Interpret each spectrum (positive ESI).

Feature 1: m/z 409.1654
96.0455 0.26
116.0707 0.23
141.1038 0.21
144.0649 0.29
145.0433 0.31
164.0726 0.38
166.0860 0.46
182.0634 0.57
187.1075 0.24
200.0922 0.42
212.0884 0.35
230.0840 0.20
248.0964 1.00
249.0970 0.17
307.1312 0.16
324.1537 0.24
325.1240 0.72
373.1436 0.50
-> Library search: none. Candidate ion formulas, none certain: C16H29N2O8S+, score 0.14. Mass differences fit 2 H2O to 373.1436. Fragments with one fitting formula: 141.1038 C7H13N2O+, 116.0707 C5H10NO2+. Elutes at 43 s.

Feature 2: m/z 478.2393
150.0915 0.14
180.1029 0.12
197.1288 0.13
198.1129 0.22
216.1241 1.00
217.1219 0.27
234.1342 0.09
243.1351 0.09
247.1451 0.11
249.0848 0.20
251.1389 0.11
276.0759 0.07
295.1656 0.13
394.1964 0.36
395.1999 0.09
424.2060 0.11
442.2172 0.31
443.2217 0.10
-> Likely formula C20H35N3O10 ([M+H]+, ion C20H36N3O10+). Elutes at 37 s.
Peak formulas, by exact mass: 150.0915 C9H12NO+; 180.1029 C10H14NO2+; 197.1288 C10H17N2O2+; 198.1129 C10H16NO3+; 216.1241 C10H18NO4+; 234.1342 C10H20NO5+; 243.1351 C11H19N2O4+; 247.1451 C14H19N2O2+; 251.1389 C13H19N2O3+; 295.1656 C15H23N2O4+ (loss of C5H13NO6); 394.1964 C19H28N3O6+ (loss of CH8O4); 442.2172 C20H32N3O8+ (loss of 2 H2O)

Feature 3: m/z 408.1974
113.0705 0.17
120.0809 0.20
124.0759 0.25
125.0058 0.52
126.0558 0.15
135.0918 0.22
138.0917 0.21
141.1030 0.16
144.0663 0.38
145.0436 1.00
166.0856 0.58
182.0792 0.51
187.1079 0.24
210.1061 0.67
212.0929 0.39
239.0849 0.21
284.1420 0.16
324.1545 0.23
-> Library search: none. No formula scored well. Fragments with one fitting formula: 144.0663 C6H10NO3+. Elutes at 35 s.

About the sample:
Species: Homo sapiens
Acquired on: maXis
Study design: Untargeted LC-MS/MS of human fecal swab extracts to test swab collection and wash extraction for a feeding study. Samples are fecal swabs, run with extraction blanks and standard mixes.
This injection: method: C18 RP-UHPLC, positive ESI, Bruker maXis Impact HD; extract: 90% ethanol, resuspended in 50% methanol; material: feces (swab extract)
Study: feeding study
Keywords: human, fecal, swab wash test
